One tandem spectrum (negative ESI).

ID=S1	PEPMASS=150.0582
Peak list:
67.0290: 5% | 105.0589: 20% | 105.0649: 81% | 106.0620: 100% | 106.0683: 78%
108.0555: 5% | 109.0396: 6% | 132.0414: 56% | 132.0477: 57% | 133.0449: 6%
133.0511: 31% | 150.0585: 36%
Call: Neutral losses: CO2 to 106.0683. The spectrum may be mixed. Elutes at 12.3 min. CE 35.

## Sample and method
Instrument: Q Exactive
Sample metadata: time: 24 hours; dose: 90 nM; method: HILIC negative mode DDA; treatment: 13C7,15N-labelled homarine; latitude and longitude as deposited: 48.15 N, 123.01 W; material: marine particulate matter on filter; setting: Puget Sound seawater, 8 m depth, summer
Data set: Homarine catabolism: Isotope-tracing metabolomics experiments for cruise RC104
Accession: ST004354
